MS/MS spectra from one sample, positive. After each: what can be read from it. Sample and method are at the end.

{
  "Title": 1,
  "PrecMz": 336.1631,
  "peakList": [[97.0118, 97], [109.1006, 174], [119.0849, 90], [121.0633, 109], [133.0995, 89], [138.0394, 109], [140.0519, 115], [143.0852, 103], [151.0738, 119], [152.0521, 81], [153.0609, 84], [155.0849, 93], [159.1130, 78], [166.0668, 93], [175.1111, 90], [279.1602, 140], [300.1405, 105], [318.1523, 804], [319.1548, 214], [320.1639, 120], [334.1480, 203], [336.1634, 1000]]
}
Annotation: Likely formula C18H25NO3S ([M+H]+, ion C18H26NO3S+). (p = 0.71). Observed at 2.8 min.
Fragment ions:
109.1006 = C8H13+
119.0849 = C9H11+
140.0519 = C7H10NS+
143.0852 = C11H11+
152.0521 = C8H10NS+
153.0609 = C8H11NS+•
155.0849 = C12H11+
175.1111 = C12H15O+
300.1405 = C18H22NOS+
318.1523 = C18H24NO2S+
336.1634 = precursor

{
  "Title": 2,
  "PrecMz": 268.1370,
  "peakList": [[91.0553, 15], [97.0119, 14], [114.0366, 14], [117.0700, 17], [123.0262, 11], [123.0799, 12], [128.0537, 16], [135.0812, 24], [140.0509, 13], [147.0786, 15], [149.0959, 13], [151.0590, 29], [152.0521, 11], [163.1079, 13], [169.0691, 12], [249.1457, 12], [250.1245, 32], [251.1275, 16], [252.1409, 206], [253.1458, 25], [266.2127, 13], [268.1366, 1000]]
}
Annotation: Tentative composition C14H22NO2S+. Observed at 2.8 min.

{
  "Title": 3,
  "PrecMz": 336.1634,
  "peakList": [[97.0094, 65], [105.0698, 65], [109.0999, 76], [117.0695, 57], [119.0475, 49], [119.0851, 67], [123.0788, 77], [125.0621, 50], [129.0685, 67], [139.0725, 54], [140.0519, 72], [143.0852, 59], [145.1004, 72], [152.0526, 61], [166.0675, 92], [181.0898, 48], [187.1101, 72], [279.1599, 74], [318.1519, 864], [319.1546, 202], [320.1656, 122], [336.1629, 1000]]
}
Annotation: Tentative composition C18H26NO3S+. (p = 0.60). Observed at 2.8 min.
Possible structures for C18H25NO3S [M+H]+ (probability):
O=C1NC(C(=O)O)CCCCCCc2cccc(c2)CC1CS (0.29)
other (0.71)
Fragment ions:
105.0698 = C8H9+
117.0695 = C9H9+
119.0851 = C9H11+
140.0519 = C7H10NS+
143.0852 = C11H11+
152.0526 = C8H10NS+
166.0675 = C9H12NS+
181.0898 = C7H17O3S+
318.1519 = C18H24NO2S+
336.1629 = precursor

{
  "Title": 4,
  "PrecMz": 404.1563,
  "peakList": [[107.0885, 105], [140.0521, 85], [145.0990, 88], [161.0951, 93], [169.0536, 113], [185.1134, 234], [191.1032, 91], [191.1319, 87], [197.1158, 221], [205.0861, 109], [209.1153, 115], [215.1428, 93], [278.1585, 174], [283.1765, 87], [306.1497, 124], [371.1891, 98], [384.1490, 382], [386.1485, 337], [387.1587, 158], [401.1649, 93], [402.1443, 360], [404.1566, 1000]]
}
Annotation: Losses from the precursor: HF to 384.1490. Formula candidates: C21H21F3N3O2+ 0.55. If right, neutral C21H20F3N3O2, [M+H]+. Under C21H21F3N3O2+: main product ions: 386.1485 C21H19F3N3O+, 384.1490 C21H20F2N3O2+, 306.1497 C20H20NO2+, 191.1032 C10H14F3+, 161.0951 C11H13O+, 140.0521 C4H8F2NO2+. Observed at 2.8 min.

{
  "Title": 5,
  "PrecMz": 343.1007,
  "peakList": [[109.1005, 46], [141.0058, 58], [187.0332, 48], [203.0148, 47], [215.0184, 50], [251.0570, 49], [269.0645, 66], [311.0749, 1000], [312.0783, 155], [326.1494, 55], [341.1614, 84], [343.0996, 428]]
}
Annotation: Tentative composition C13H20NaO9+. (p = 0.55). Observed at 2.6 min.
Fragment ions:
109.1005 = C8H13+
203.0148 = C5H8NaO7+
215.0184 = C8H7O7+
311.0749 = C12H16NaO8+
343.0996 = precursor

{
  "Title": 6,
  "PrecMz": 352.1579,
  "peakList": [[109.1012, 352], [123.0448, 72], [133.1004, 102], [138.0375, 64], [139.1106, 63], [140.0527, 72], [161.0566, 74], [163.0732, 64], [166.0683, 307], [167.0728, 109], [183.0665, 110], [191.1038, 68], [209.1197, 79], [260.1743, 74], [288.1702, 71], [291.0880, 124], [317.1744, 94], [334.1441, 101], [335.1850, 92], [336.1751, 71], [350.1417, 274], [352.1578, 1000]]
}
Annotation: Tentative composition C18H26NO4S+. This ion alone may not settle the call. (p = 0.85). Observed at 2.8 min.
Fragment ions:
109.1012 = C8H13+
123.0448 = C7H7O2+
138.0375 = C7H8NS+
139.1106 = C9H15O+
140.0527 = C7H10NS+
166.0683 = C9H12NS+
183.0665 = C12H9NO+•
209.1197 = C9H21O3S+
288.1702 = C18H24O3+•
352.1578 = precursor

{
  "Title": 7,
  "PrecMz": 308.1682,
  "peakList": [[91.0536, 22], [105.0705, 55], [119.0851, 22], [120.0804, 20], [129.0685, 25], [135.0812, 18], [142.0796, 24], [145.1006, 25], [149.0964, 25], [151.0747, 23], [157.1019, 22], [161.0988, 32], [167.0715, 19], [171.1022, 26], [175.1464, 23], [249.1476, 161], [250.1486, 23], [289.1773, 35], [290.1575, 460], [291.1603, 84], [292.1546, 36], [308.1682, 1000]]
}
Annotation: Losses from the precursor: H2O to 290.1575. Fragments with one fitting formula: 149.0964 C10H13O+, 105.0705 C8H9+. Observed at 2.8 min.

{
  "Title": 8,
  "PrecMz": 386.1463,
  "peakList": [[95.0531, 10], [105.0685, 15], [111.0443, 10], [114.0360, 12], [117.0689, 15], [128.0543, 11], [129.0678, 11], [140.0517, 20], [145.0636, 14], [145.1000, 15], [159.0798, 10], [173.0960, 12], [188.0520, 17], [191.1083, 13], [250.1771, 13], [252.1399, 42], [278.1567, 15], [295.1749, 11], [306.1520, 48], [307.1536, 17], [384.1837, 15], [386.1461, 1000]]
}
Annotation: Not annotated. Observed at 2.9 min.

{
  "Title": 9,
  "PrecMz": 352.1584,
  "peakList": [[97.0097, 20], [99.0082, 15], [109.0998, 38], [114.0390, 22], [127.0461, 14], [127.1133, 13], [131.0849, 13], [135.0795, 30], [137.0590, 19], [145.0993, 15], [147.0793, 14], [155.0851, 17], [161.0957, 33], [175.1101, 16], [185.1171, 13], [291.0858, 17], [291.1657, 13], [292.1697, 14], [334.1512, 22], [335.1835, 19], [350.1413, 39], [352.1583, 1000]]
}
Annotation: Tentative composition C18H26NO4S+. This ion alone may not settle the call. (p = 0.80). Observed at 2.8 min.
Fragment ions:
97.0097 = C5H5S+
99.0082 = C4H3O3+
131.0849 = C10H11+
135.0795 = C9H11O+
137.0590 = C8H9O2+
147.0793 = C10H11O+
155.0851 = C12H11+
161.0957 = C11H13O+
185.1171 = C10H17O3+
291.1657 = C17H25NOS+•
352.1583 = precursor

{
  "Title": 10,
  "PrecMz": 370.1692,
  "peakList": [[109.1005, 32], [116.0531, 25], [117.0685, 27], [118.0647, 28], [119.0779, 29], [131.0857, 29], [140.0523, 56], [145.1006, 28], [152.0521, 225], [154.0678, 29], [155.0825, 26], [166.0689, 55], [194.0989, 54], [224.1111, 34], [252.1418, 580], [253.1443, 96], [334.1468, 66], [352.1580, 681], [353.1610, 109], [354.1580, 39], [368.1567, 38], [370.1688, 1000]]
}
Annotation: Losses from the precursor: H2O to 352.1580. Formula candidates: C18H28NO5S+ 0.78. If right, neutral C18H27NO5S, [M+H]+. Under C18H28NO5S+: main product ions: 352.1580 C18H26NO4S+, 334.1468 C18H24NO3S+, 252.1418 C14H22NOS+, 224.1111 C12H18NOS+, 194.0989 C11H16NS+, 166.0689 C9H12NS+, 154.0678 C8H12NS+, 152.0521 C8H10NS+, 140.0523 C7H10NS+, 131.0857 C10H11+, 118.0647 C8H8N+, 109.1005 C8H13+. Observed at 2.8 min.

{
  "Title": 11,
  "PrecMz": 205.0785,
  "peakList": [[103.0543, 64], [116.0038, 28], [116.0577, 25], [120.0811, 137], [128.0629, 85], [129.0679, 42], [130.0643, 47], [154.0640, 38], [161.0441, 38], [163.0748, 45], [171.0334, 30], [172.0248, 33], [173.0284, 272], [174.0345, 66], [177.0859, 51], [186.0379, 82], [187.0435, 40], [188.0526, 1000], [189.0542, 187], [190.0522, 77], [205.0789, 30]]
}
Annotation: Losses from the precursor: NH3 to 188.0526. Formula candidates: C11H13N2S+ 0.77. If right, neutral C11H12N2S, [M+H]+. Under C11H13N2S+: fragments: 188.0526 C11H10NS+, 130.0643 C9H8N+, 120.0811 C8H10N+, 103.0543 C8H7+. Observed at 2.5 min.

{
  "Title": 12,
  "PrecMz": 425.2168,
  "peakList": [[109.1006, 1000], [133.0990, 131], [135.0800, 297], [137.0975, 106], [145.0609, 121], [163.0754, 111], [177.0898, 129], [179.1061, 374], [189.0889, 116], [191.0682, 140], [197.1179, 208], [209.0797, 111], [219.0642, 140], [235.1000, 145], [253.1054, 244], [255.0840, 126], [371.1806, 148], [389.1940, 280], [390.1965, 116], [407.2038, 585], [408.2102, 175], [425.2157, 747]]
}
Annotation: Tentative composition C22H33O8+. (p = 0.86). Observed at 2.8 min.
Fragment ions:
109.1006 = C8H13+
135.0800 = C9H11O+
163.0754 = C10H11O2+
177.0898 = C11H13O2+
179.1061 = C11H15O2+
197.1179 = C11H17O3+
209.0797 = C11H13O4+
219.0642 = C12H11O4+
253.1054 = C13H17O5+
389.1940 = C22H29O6+
407.2038 = C22H31O7+
425.2157 = precursor

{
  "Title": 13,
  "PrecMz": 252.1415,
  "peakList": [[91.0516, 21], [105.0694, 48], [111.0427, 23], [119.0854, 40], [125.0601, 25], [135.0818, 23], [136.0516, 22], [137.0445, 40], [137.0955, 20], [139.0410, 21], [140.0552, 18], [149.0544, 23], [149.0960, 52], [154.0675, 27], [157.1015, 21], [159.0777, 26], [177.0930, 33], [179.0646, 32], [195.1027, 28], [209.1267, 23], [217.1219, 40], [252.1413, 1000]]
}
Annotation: Tentative composition C14H22NOS+. Observed at 2.8 min.

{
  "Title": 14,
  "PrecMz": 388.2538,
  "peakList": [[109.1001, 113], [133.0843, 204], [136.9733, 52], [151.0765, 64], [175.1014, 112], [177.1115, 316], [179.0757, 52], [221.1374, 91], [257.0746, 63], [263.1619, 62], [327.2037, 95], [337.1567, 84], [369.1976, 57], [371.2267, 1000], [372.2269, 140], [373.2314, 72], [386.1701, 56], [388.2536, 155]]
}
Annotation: Tentative composition C16H38NO9+. This ion alone may not settle the call. (p = 0.59). Observed at 2.6 min.
Fragment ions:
109.1001 = C8H13+
177.1115 = C8H17O4+
371.2267 = C16H35O9+
388.2536 = precursor

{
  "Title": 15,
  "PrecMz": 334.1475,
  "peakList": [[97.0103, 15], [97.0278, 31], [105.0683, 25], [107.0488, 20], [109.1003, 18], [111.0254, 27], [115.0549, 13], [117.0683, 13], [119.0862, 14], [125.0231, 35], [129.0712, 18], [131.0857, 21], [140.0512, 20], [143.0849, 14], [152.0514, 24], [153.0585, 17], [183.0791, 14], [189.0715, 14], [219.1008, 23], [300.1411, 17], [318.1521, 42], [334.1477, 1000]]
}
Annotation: Likely formula C18H23NO3S ([M+H]+, ion C18H24NO3S+). (p = 0.85). Observed at 2.8 min.
Fragment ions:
97.0103 = C5H5S+
97.0278 = C5H5O2+
107.0488 = C7H7O+
109.1003 = C8H13+
111.0254 = C6H7S+
115.0549 = C9H7+
119.0862 = C9H11+
125.0231 = C6H5O3+
131.0857 = C10H11+
143.0849 = C11H11+
153.0585 = C5H13O3S+
183.0791 = C13H11O+
219.1008 = C13H15O3+
334.1477 = precursor

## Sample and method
Organism: Cyanobacteria
Instrument: maXis
Study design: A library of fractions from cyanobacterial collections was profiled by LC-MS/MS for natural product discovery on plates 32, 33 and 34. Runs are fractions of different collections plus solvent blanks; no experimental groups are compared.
Data set: Cyanobacteria Plate 32 33 34
